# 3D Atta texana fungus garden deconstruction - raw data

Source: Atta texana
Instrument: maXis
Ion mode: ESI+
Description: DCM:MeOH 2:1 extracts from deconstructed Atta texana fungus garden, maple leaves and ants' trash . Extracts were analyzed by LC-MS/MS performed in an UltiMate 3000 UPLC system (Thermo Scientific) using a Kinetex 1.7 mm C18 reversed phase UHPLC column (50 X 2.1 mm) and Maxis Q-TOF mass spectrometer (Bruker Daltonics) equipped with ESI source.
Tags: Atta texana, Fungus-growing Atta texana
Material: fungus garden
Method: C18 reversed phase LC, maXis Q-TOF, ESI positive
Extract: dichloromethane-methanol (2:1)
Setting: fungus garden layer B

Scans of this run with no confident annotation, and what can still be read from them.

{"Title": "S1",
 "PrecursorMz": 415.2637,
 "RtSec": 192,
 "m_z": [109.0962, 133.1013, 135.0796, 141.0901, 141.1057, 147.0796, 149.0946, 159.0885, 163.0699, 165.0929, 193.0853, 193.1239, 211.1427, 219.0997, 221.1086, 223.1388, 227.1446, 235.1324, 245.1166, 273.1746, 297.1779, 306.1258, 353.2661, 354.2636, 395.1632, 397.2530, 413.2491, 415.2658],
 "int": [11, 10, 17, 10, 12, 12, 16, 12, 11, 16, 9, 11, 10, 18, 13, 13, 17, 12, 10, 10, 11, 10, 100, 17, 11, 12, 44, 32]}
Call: Mass differences fit H2O to 397.2530. Fragments with one fitting formula: 133.1013 C10H13+.

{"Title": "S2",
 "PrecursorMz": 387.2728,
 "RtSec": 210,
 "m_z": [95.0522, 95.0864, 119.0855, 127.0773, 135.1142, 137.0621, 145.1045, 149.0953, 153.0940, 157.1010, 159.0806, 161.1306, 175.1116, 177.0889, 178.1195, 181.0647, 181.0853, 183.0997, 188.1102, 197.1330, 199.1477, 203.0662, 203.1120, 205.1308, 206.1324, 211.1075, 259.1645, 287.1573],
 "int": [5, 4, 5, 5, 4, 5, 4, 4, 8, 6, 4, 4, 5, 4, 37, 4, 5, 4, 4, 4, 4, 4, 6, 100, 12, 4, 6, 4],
 "ann": ["", "", "C9H11+", "", "", "", "", "C10H13O+", "", "C12H13+", "", "", "C12H15O+", "", "C9H17NNaO+", "", "", "", "", "", "", "", "", "C10H18N2NaO+ loss of C10H18N2O", "", "", "", ""]}
Call: Ion formula C20H36N4NaO2+; adduct and structure open. This scan alone may not settle the call.

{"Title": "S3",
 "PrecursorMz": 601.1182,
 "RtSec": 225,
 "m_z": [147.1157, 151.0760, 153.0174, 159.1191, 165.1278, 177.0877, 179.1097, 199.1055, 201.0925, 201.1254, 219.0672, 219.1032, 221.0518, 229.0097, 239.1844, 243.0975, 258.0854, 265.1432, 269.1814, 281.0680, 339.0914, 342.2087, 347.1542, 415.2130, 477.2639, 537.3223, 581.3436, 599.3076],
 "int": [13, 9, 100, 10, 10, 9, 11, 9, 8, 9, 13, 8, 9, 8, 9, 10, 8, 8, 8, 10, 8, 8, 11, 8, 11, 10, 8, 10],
 "ann": ["", "C9H11O2+", "C7H5O4+", "", "", "", "", "", "", "", "", "", "", "", "", "", "", "", "", "", "", "", "", "", "", "", "", ""]}
Call: Likely formula C28H24O15 ([M+H]+, ion C28H25O15+). Likely class: Flavonoids. This scan alone may not settle the call.
Ranked candidates for C28H24O15 [M+H]+: CC1OC(Oc2c(-c3ccc(O)c(O)c3)oc3cc(O)cc(OC(=O)c4cc(O)c(O)c(O)c4)c3c2=O)C(O)C(O)C1O, p=0.13; CC1OC(Oc2c(-c3ccc(O)c(O)c3)oc3cc(OC(=O)c4cc(O)c(O)c(O)c4)cc(O)c3c2=O)C(O)C(O)C1O (in silico), p=0.05; other, p=0.82

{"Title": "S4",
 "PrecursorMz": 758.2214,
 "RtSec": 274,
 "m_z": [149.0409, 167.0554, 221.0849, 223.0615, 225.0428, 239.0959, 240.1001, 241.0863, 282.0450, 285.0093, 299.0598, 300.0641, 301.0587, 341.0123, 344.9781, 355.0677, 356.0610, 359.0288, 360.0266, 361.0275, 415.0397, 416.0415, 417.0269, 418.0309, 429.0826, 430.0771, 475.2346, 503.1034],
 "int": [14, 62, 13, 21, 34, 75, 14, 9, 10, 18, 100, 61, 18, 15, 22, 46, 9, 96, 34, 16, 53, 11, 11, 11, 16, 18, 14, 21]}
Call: Reads as siloxane background ion.

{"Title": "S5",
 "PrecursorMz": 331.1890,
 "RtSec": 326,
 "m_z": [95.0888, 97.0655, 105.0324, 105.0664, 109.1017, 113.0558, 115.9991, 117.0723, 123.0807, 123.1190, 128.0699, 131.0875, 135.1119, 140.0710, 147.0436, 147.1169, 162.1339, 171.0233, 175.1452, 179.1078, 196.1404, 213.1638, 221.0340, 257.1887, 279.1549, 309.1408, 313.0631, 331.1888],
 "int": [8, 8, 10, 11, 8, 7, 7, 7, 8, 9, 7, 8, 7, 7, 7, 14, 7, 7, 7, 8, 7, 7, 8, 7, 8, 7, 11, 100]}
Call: Tentative composition C18H28NaO4+. This scan alone may not settle the call.

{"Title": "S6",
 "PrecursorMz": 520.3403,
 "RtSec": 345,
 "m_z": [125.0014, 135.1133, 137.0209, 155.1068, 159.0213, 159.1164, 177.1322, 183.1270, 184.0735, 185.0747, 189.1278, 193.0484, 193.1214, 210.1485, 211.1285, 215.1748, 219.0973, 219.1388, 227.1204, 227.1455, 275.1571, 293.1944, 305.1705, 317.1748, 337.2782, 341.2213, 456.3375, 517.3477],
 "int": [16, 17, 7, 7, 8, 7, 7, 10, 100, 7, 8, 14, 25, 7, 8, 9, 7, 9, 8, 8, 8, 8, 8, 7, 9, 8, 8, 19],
 "ann": ["", "", "", "C9H15O2+", "C6H8O3P+", "C12H15+", "", "", "C5H15NO4P+", "", "C13H17O+", "C10H9O4+", "C12H17O2+", "C12H20NO2+", "", "", "", "C14H19O2+", "", "", "", "", "", "", "", "", "", ""]}
Call: Likely formula C26H50NO7P ([M+H]+, ion C26H51NO7P+). Likely class: Glycerophospholipids.

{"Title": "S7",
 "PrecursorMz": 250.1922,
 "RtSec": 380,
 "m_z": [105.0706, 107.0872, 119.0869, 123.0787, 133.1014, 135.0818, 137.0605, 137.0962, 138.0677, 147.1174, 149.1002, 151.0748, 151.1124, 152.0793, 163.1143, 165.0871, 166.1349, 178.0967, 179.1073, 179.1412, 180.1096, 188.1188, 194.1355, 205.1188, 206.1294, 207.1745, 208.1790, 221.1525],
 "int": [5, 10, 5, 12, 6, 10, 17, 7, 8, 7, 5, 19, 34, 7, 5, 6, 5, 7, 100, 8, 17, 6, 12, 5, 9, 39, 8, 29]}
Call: Fragments with one fitting formula: 151.1124 C10H15O+, 147.1174 C11H15+, 137.0962 C9H13O+, 133.1014 C10H13+, 105.0706 C8H9+.

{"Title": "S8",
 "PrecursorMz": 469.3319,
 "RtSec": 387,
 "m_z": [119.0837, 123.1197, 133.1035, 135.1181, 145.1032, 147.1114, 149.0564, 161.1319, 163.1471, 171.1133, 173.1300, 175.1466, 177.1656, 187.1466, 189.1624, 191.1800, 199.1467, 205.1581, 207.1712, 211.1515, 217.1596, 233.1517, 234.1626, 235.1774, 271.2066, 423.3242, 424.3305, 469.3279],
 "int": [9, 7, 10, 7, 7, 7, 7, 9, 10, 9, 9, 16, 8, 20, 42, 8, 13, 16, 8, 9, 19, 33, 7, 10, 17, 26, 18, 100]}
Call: Ion formula C30H45O4+; adduct and structure open.

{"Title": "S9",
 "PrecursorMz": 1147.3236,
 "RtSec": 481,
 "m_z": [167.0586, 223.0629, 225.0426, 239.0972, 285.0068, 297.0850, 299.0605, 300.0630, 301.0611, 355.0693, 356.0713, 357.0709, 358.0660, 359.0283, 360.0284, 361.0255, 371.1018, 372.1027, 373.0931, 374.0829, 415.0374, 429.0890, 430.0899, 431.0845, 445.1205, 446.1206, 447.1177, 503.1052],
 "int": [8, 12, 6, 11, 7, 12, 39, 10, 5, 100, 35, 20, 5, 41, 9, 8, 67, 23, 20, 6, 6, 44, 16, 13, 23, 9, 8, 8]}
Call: Reads as siloxane background ion.

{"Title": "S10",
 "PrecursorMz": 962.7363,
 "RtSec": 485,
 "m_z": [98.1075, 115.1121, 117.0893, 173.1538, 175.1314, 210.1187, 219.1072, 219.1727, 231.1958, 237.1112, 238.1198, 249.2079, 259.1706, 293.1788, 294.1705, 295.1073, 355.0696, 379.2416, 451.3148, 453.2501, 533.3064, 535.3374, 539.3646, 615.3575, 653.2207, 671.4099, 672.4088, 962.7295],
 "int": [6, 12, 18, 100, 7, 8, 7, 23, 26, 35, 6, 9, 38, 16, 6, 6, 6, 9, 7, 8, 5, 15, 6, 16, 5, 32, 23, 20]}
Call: Fragments with one fitting formula: 173.1538 C10H21O2+, 115.1121 C7H15O+.

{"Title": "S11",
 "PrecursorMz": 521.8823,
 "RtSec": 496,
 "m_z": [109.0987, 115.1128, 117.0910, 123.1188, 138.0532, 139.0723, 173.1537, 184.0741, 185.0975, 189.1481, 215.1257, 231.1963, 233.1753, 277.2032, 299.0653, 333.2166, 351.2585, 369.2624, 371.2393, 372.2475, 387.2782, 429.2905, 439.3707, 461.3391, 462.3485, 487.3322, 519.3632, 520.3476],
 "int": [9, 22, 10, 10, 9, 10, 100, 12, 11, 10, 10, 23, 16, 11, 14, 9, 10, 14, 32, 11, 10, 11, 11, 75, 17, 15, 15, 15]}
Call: Fragments with one fitting formula: 173.1537 C10H21O2+, 117.0910 C6H13O2+.

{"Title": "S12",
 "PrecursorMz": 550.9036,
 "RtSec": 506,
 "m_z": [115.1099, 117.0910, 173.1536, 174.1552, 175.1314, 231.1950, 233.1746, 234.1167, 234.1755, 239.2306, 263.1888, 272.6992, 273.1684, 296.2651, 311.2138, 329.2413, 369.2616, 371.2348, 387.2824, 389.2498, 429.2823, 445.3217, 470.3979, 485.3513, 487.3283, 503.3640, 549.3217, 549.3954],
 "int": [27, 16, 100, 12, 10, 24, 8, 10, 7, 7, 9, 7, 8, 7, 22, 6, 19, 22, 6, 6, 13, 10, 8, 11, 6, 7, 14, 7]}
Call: Fragments with one fitting formula: 173.1536 C10H21O2+, 117.0910 C6H13O2+.

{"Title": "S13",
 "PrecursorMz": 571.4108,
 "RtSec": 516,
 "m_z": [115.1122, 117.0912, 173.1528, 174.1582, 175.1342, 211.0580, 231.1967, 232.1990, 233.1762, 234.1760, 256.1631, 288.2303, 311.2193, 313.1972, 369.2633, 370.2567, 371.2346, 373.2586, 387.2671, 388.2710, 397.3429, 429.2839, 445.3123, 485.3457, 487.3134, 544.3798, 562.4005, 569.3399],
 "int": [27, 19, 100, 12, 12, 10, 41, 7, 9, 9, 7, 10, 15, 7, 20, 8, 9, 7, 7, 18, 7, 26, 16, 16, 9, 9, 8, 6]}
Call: Fragments with one fitting formula: 117.0912 C6H13O2+, 115.1122 C7H15O+.

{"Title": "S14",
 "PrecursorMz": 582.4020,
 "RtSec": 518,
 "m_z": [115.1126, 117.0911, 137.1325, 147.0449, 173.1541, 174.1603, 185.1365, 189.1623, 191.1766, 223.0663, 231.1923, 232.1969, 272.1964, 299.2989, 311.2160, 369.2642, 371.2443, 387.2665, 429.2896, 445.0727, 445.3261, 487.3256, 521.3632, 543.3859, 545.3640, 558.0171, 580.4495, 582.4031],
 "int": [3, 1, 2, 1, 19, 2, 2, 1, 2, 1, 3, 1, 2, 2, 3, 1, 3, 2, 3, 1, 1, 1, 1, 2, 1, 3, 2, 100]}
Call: Fragments with one fitting formula: 173.1541 C10H21O2+, 137.1325 C10H17+, 117.0911 C6H13O2+.

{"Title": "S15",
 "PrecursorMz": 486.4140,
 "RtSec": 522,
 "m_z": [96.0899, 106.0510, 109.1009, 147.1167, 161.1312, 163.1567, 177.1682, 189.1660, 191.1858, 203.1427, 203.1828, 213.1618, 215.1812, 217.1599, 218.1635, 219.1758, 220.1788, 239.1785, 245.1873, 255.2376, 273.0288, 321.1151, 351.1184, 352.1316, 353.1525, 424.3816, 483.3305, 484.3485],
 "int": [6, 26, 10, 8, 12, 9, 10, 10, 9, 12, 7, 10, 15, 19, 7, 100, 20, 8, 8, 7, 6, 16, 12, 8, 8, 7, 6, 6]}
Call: Fragments with one fitting formula: 147.1167 C11H15+, 109.1009 C8H13+.
